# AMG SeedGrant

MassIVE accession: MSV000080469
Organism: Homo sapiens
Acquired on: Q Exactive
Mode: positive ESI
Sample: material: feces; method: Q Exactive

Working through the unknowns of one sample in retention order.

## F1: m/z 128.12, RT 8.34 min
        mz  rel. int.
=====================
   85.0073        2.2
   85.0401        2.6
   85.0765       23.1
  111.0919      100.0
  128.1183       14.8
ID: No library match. No confident formula. Fragments with one fitting formula: 111.0919 C6H11N2+, 85.0765 C4H9N2+.

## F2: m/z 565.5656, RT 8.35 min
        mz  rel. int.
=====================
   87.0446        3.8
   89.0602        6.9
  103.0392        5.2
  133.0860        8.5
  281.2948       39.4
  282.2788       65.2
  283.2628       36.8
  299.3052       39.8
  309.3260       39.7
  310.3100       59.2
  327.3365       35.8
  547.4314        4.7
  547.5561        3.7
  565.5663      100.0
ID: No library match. No confident formula. Fragments with one fitting formula: 133.0860 C6H13O3+, 103.0392 C4H7O3+, 89.0602 C4H9O2+, 87.0446 C4H7O2+.

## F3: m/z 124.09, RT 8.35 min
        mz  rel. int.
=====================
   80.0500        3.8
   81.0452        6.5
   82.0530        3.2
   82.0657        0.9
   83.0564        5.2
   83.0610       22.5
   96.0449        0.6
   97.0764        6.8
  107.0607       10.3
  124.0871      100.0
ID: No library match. No confident formula.

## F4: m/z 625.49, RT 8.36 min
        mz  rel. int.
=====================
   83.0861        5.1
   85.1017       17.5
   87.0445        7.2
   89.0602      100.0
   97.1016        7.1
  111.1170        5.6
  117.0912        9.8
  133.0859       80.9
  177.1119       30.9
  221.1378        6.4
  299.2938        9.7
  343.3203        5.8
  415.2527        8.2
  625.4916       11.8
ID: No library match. No confident formula. Fragments with one fitting formula: 133.0859 C6H13O3+, 117.0912 C6H13O2+, 111.1170 C8H15+, 97.1016 C7H13+, 89.0602 C4H9O2+, 87.0445 C4H7O2+, 85.1017 C6H13+, 83.0861 C6H11+.

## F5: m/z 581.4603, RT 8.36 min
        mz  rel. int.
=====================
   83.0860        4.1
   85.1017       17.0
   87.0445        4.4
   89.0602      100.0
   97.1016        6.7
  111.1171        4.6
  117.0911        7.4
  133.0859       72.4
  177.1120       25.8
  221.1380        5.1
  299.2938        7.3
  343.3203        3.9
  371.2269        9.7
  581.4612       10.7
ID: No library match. No confident formula. Fragments with one fitting formula: 133.0859 C6H13O3+, 117.0911 C6H13O2+, 97.1016 C7H13+, 89.0602 C4H9O2+, 85.1017 C6H13+.

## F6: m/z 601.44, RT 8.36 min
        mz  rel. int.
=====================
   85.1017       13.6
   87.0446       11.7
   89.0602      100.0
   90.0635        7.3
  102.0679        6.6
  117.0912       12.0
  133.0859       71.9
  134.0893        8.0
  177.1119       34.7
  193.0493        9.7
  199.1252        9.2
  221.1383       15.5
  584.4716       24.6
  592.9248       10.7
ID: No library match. No confident formula. Fragments with one fitting formula: 133.0859 C6H13O3+, 117.0912 C6H13O2+, 89.0602 C4H9O2+, 87.0446 C4H7O2+, 85.1017 C6H13+.

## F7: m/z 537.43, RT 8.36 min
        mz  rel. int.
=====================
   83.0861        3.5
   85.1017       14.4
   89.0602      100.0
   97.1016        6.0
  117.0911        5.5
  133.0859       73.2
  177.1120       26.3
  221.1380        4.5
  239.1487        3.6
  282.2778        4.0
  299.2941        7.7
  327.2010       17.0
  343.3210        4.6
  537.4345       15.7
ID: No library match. No confident formula. Fragments with one fitting formula: 133.0859 C6H13O3+, 117.0911 C6H13O2+, 97.1016 C7H13+, 89.0602 C4H9O2+, 85.1017 C6H13+.

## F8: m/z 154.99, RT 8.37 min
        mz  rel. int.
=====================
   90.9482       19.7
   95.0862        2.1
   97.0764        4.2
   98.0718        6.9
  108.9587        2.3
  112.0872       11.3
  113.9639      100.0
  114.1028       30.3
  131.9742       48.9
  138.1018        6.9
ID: Likely iron adduct ion: FeC4H7N2O+. Estimated probability 0.95.

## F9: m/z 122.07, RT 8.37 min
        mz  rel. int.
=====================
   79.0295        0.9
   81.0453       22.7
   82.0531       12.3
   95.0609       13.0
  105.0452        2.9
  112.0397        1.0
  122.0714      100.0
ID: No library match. No confident formula. Fragments with one fitting formula: 105.0452 C6H5N2+, 95.0609 C5H7N2+, 81.0453 C4H5N2+.

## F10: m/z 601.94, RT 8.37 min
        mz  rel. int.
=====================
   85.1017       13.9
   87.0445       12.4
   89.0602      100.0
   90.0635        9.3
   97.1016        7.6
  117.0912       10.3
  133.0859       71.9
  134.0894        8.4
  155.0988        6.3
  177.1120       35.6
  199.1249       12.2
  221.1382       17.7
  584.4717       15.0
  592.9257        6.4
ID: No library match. No confident formula. Fragments with one fitting formula: 133.0859 C6H13O3+, 117.0912 C6H13O2+, 97.1016 C7H13+, 89.0602 C4H9O2+, 87.0445 C4H7O2+, 85.1017 C6H13+.

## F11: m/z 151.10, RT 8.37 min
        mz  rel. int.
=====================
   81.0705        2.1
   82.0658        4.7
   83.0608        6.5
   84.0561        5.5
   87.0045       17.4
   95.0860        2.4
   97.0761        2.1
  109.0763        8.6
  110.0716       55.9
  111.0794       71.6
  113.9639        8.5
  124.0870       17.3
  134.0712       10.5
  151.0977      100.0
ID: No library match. No confident formula. Fragments with one fitting formula: 109.0763 C6H9N2+, 83.0608 C4H7N2+, 82.0658 C5H8N+.

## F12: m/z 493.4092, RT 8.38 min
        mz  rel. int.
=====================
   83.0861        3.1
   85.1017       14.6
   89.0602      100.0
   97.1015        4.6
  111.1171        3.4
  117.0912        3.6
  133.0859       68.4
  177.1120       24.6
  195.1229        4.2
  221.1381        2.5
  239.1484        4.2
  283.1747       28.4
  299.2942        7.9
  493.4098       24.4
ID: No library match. No confident formula. Fragments with one fitting formula: 133.0859 C6H13O3+, 89.0602 C4H9O2+, 85.1017 C6H13+.

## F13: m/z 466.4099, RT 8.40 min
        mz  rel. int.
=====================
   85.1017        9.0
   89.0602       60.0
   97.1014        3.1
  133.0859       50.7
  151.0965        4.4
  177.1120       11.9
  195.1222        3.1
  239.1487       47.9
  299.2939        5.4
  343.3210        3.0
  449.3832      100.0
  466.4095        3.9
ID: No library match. No confident formula. Fragments with one fitting formula: 133.0859 C6H13O3+, 89.0602 C4H9O2+, 85.1017 C6H13+.

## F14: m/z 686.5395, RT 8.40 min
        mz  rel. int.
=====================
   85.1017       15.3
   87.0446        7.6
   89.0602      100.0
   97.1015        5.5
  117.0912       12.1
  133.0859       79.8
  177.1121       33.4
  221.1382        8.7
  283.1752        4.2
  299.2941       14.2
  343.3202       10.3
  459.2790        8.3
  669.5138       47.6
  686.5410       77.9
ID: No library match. No confident formula. Fragments with one fitting formula: 133.0859 C6H13O3+, 117.0912 C6H13O2+, 97.1015 C7H13+, 89.0602 C4H9O2+, 87.0446 C4H7O2+, 85.1017 C6H13+.

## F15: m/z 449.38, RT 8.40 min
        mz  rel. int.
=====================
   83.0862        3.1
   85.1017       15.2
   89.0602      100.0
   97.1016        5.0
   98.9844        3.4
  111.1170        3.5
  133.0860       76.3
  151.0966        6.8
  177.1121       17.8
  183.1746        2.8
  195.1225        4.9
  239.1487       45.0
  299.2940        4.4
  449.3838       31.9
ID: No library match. No confident formula. Fragments with one fitting formula: 133.0860 C6H13O3+, 89.0602 C4H9O2+, 85.1017 C6H13+.

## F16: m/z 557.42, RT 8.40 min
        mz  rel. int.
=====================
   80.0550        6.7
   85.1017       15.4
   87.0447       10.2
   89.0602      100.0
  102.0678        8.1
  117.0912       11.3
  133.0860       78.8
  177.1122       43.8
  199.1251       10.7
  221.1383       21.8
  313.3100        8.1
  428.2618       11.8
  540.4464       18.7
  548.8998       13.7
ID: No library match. No confident formula. Fragments with one fitting formula: 133.0860 C6H13O3+, 117.0912 C6H13O2+, 89.0602 C4H9O2+, 87.0447 C4H7O2+, 85.1017 C6H13+.

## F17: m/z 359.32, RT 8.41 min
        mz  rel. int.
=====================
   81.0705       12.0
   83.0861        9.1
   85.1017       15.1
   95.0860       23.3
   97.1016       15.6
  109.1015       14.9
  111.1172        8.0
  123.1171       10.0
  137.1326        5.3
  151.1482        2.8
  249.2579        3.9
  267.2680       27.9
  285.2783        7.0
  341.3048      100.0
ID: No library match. No confident formula. Fragments with one fitting formula: 137.1326 C10H17+, 123.1171 C9H15+, 111.1172 C8H15+, 109.1015 C8H13+, 97.1016 C7H13+, 95.0860 C7H11+, 85.1017 C6H13+, 83.0861 C6H11+, 81.0705 C6H9+.

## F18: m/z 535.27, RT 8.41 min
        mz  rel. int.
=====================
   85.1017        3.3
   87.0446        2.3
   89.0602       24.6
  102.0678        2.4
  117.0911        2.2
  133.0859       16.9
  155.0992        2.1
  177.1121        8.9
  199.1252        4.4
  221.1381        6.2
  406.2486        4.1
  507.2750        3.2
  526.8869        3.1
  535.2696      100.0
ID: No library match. No confident formula. Fragments with one fitting formula: 133.0859 C6H13O3+, 117.0911 C6H13O2+, 89.0602 C4H9O2+, 87.0446 C4H7O2+, 85.1017 C6H13+.

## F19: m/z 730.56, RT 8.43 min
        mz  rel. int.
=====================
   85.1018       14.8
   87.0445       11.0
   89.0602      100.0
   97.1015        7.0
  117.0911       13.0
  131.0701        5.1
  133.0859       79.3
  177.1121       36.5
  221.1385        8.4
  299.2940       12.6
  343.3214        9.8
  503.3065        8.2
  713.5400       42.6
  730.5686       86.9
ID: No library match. No confident formula. Fragments with one fitting formula: 133.0859 C6H13O3+, 117.0911 C6H13O2+, 97.1015 C7H13+, 89.0602 C4H9O2+, 87.0445 C4H7O2+, 85.1018 C6H13+.

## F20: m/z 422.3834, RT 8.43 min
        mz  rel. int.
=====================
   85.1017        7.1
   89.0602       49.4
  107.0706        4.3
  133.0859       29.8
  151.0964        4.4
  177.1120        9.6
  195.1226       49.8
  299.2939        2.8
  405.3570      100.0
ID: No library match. No confident formula. Fragments with one fitting formula: 133.0859 C6H13O3+, 89.0602 C4H9O2+, 85.1017 C6H13+.

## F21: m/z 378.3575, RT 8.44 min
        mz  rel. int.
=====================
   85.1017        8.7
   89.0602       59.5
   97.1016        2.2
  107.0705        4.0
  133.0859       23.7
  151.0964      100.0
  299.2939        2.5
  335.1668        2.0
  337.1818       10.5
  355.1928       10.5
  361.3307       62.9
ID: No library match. No confident formula. Fragments with one fitting formula: 133.0859 C6H13O3+, 89.0602 C4H9O2+, 85.1017 C6H13+.

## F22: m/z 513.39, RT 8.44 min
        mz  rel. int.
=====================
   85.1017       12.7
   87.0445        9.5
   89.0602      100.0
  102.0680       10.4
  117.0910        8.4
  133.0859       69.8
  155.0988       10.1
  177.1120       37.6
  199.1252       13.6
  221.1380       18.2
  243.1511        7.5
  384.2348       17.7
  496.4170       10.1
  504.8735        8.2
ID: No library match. No confident formula. Fragments with one fitting formula: 133.0859 C6H13O3+, 117.0910 C6H13O2+, 89.0602 C4H9O2+, 87.0445 C4H7O2+, 85.1017 C6H13+.

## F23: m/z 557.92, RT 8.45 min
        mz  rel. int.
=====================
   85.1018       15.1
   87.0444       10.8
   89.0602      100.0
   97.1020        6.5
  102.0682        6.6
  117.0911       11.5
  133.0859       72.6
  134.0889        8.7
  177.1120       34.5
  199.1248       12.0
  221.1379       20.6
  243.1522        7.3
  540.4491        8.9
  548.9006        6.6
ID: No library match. No confident formula. Fragments with one fitting formula: 133.0859 C6H13O3+, 117.0911 C6H13O2+, 89.0602 C4H9O2+, 87.0444 C4H7O2+, 85.1018 C6H13+.

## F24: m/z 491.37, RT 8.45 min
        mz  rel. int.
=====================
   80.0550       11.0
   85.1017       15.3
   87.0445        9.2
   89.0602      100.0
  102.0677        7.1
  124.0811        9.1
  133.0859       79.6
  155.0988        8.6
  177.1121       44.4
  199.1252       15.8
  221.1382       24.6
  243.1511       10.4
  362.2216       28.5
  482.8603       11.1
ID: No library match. No confident formula. Fragments with one fitting formula: 133.0859 C6H13O3+, 89.0602 C4H9O2+, 87.0445 C4H7O2+, 85.1017 C6H13+.

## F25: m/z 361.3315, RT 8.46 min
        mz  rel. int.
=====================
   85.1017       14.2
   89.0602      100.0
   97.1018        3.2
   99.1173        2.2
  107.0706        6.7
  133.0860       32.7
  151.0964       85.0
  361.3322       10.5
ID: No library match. No confident formula. Fragments with one fitting formula: 133.0860 C6H13O3+, 107.0706 C4H11O3+, 89.0602 C4H9O2+, 85.1017 C6H13+.

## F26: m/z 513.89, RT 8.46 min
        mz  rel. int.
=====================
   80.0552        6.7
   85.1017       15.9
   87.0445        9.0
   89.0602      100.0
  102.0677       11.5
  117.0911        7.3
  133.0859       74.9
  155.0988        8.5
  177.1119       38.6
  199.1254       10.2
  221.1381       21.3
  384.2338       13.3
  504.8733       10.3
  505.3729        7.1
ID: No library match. No confident formula. Fragments with one fitting formula: 133.0859 C6H13O3+, 117.0911 C6H13O2+, 89.0602 C4H9O2+, 87.0445 C4H7O2+, 85.1017 C6H13+.

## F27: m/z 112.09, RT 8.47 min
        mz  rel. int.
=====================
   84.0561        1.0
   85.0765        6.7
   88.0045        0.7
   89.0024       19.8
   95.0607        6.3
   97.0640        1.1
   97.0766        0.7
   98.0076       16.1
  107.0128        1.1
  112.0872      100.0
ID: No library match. No confident formula.

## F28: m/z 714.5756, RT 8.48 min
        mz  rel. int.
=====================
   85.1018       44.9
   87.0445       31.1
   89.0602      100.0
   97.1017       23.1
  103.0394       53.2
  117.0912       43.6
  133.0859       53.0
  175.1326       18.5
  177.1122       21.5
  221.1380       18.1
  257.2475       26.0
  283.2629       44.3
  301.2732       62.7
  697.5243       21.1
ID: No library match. No confident formula. Fragments with one fitting formula: 133.0859 C6H13O3+, 117.0912 C6H13O2+, 103.0394 C4H7O3+, 97.1017 C7H13+, 89.0602 C4H9O2+, 87.0445 C4H7O2+, 85.1018 C6H13+.

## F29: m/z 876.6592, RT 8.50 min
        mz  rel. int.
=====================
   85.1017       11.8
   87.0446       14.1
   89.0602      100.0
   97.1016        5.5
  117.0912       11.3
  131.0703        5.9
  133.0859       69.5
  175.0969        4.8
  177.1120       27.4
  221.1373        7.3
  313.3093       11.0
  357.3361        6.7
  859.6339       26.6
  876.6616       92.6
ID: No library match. No confident formula. Fragments with one fitting formula: 133.0859 C6H13O3+, 131.0703 C6H11O3+, 117.0912 C6H13O2+, 97.1016 C7H13+, 89.0602 C4H9O2+, 87.0446 C4H7O2+, 85.1017 C6H13+.
